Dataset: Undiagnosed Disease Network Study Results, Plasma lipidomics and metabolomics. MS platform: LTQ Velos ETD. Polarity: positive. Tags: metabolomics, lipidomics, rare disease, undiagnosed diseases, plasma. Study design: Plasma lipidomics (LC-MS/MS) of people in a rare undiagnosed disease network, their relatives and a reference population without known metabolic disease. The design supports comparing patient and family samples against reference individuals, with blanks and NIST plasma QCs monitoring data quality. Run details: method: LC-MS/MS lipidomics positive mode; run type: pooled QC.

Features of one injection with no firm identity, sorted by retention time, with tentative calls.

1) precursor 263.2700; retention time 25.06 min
Dominant (over 50%): 132.138 [C7H18NO+]. Trace (up to 5%): 104.992, 146.153.
Ion formula probably C14H35N2O2+. Confidence 0.74.

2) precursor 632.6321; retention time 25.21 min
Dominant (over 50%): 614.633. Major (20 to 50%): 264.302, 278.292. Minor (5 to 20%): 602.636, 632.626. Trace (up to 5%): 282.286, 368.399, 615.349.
Ion formula probably C42H82NO2+. A better scan would help confirm this. Some main peaks are unassigned, so the spectrum may be mixed.

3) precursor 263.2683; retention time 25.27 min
Dominant (over 50%): 132.138 [C7H18NO+]. Trace (up to 5%): 104.992.
Ion formula probably C14H35N2O2+. Confidence 0.74.

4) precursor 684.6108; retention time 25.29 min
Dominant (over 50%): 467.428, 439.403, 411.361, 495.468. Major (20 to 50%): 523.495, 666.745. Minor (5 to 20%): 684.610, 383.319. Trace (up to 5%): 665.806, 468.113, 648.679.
Ion formula C41H82NO6+; adduct and structure open. A better scan would help confirm this.

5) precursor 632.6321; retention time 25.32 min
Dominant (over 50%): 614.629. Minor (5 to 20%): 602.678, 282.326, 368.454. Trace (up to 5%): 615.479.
Ion formula probably C42H82NO2+.

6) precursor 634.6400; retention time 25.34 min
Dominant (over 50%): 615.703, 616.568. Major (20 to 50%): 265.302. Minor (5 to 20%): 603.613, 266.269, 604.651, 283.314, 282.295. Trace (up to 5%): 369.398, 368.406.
Reads as inorganic or metal-containing ion. Confidence 0.80.

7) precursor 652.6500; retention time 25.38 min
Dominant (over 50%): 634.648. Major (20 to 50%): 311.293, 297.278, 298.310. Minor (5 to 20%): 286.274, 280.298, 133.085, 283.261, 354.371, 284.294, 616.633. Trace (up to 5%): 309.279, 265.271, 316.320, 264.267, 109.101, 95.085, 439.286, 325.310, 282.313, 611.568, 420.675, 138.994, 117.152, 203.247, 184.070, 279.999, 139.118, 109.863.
Ion formula probably C42H84NO3+. The selected precursor is its M+2 isotope peak. Confidence 0.57.

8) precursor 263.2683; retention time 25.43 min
Dominant (over 50%): 132.138 [C7H18NO+]. Trace (up to 5%): 104.992.
Ion formula probably C14H35N2O2+. Confidence 0.74.

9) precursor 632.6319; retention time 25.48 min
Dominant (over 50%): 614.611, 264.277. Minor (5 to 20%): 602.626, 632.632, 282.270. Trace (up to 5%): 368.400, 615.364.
Ion formula C42H82NO2+; adduct and structure open. A better scan would help confirm this. Some main peaks are unassigned, so the spectrum may be mixed.

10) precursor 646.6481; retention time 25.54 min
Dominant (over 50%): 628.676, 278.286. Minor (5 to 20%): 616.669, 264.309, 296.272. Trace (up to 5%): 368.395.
Ion formula probably C43H84NO2+. A better scan would help confirm this. Some main peaks are unassigned, so the spectrum may be mixed.

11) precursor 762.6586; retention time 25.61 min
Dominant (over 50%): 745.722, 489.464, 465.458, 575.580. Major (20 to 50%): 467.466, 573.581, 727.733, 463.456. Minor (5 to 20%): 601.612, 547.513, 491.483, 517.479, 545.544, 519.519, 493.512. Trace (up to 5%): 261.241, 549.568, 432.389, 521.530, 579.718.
Ion formula C47H88NO6+; adduct and structure open. A better scan would help confirm this.

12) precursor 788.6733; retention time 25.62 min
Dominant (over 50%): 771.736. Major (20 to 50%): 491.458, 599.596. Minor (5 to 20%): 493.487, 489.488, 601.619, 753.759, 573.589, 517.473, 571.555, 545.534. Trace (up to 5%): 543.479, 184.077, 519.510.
Ion formula probably C49H90NO6+.

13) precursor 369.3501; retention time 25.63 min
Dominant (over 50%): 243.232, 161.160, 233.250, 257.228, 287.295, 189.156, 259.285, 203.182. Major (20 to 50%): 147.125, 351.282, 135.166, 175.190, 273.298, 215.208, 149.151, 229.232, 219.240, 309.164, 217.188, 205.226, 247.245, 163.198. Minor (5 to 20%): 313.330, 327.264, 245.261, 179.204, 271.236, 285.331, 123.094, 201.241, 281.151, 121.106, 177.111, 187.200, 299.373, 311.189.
Ion formula probably C27H45+. A better scan would help confirm this. Some main peaks are unassigned, so the spectrum may be mixed.

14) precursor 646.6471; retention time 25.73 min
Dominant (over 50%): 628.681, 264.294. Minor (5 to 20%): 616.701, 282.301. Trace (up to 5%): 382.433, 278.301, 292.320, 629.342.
Ion formula C43H84NO2+; adduct and structure open. A better scan would help confirm this. Some main peaks are unassigned, so the spectrum may be mixed.

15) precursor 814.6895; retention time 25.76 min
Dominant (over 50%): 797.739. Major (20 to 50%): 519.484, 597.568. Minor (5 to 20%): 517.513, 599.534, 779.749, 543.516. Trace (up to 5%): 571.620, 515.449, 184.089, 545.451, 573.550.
Ion formula C51H92NO6+; adduct and structure open. A better scan would help confirm this. Some main peaks are unassigned, so the spectrum may be mixed.

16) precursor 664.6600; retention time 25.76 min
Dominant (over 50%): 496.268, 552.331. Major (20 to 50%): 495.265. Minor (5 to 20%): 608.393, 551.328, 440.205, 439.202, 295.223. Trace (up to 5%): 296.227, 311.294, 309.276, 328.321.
Ion formula probably C43H86NO3+. Some main peaks are unassigned, so the spectrum may be mixed.
